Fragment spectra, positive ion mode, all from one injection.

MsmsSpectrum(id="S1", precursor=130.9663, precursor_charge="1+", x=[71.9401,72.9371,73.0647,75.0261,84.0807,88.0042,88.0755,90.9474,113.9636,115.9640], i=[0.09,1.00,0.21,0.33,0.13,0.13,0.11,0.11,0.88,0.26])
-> Probably not a sample metabolite as such: iron adduct ion, FeC2H5NO2+. (p = 0.97). Elutes at 184 s.

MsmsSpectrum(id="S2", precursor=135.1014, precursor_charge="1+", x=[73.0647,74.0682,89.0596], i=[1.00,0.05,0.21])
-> Likely 2-(2-Ethoxyethoxy)ethanol, CCOCCOCCO (C6H14O3, [M+H]+). Likely class: Organooxygen compounds. (p = 0.80). Elutes at 188 s.
Annotated peaks: m/z 73.0647 C4H9O+ (*CCOCC) | m/z 89.0596 C4H9O2+ loss of C2H6O
Structure candidates for C6H14O3 [M+H]+, most likely first: 0.80 2-(2-Ethoxyethoxy)ethanol, CCOCCOCCO | 0.20 none of these

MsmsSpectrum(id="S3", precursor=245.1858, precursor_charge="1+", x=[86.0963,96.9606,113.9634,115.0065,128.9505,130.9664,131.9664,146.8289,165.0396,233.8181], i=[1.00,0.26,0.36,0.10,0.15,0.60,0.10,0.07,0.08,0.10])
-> Ion C12H25N2O3+, likely [M+H]+ of C12H24N2O3; structure open. Some main peaks are unassigned, so the spectrum may be mixed. Elutes at 183 s.

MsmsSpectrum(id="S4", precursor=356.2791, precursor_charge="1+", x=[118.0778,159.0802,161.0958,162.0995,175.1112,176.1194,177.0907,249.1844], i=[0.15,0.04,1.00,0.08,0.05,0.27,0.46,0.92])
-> [M+NH4]+ of C20H34O4; best candidate, uncertain: 1,4-bis(2-tert-butylperoxypropan-2-yl)benzene, CC(C)(C)OOC(C)(C)c1ccc(C(C)(C)OOC(C)(C)C)cc1. (p = 0.57). Elutes at 185 s.
Annotated peaks: m/z 118.0778 C9H10+• | m/z 159.0802 C11H11O+ | m/z 161.0958 C11H13O+ | m/z 175.1112 C12H15O+ | m/z 176.1194 C12H16O+• | m/z 177.0907 C11H13O2+
Structure candidates for C20H34O4 [M+NH4]+, most likely first: 0.57 1,4-bis(2-tert-butylperoxypropan-2-yl)benzene, CC(C)(C)OOC(C)(C)c1ccc(C(C)(C)OOC(C)(C)C)cc1 | 0.43 none of these

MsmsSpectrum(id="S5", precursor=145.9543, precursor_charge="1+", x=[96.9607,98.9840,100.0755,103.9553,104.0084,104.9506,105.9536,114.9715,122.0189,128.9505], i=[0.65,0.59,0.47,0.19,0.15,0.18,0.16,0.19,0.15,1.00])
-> Reads as inorganic or metal-containing ion. (p = 0.80). Elutes at 187 s.

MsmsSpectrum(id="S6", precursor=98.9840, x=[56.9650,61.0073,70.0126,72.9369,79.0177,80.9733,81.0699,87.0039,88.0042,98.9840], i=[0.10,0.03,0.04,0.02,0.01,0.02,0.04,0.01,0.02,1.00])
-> Losses from the precursor: H2O to 80.9733. Formula: undetermined. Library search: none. Elutes at 187 s.

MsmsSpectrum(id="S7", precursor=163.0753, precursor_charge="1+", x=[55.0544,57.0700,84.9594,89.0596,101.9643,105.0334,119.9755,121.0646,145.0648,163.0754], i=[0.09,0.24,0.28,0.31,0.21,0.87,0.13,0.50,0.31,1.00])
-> Ion C10H11O2+, likely [M+H]+ of C10H10O2; structure open. (p = 0.80). Elutes at 185 s.
Annotated peaks: m/z 55.0544 C4H7+ | m/z 105.0334 C7H5O+ loss of C3H6O | m/z 121.0646 C8H9O+ loss of C2H2O | m/z 145.0648 C10H9O+ loss of H2O | m/z 163.0754 C10H11O2+ precursor
Structure candidates for C10H10O2 [M+H]+, most likely first: 0.17 Benzoylacetone, CC(=O)CC(=O)c1ccccc1 | 0.83 none of these

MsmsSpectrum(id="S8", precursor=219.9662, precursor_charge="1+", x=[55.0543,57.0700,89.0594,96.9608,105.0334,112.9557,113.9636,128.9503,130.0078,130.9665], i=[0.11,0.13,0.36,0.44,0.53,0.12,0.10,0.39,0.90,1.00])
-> Probably not a sample metabolite as such: iron adduct ion, FeC5H8O6+. (p = 0.50). Elutes at 186 s.

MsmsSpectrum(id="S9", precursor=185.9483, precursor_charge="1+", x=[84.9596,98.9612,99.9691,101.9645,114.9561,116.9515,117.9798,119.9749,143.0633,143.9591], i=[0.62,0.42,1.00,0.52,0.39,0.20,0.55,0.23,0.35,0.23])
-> Reads as inorganic or metal-containing ion. (p = 0.80). Elutes at 185 s.

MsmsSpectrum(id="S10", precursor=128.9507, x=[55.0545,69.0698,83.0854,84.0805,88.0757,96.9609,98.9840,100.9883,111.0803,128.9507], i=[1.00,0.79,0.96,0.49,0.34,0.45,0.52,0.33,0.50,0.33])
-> Formula: undetermined. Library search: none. Elutes at 184 s.

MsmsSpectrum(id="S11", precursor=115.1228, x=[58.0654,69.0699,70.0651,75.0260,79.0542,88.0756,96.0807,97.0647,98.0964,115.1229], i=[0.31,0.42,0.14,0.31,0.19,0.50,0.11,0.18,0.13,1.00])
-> Ion formula C6H15N2+; adduct and structure open. Elutes at 188 s.

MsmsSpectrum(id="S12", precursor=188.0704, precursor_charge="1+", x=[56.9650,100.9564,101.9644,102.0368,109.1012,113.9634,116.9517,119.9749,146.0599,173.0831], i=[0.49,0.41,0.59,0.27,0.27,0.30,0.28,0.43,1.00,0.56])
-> Ion formula C11H10NO2+; adduct and structure open. A better scan would help confirm this. Some main peaks are unassigned, so the spectrum may be mixed. Elutes at 185 s.

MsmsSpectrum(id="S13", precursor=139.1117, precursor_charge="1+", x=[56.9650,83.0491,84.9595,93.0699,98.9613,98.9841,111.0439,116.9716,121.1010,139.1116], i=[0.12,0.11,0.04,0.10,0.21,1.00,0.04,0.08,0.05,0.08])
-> Ion formula C9H15O+; adduct and structure open. A better scan would help confirm this. Some main peaks are unassigned, so the spectrum may be mixed. Elutes at 185 s.

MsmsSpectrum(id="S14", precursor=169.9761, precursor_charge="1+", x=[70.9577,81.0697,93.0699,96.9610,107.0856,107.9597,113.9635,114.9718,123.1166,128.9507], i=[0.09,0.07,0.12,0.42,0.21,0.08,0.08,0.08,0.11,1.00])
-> Probably not a sample metabolite as such: iron adduct ion, FeC4H6N2O2+. (p = 0.97). Elutes at 187 s.

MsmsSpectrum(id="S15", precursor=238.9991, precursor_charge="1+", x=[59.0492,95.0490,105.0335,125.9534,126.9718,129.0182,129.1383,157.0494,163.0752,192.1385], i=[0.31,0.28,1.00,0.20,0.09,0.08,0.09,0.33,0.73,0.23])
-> Formula: undetermined. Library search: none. Elutes at 184 s.

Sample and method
The study covers: Aspergillaceae sp., Meruliaceae sp.
Mass spectrometer: Q Exactive Plus
Material: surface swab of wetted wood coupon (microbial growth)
Method: reverse phase LC-MS/MS, Q Exactive Plus
Extract: ethanol swab extract
Dataset: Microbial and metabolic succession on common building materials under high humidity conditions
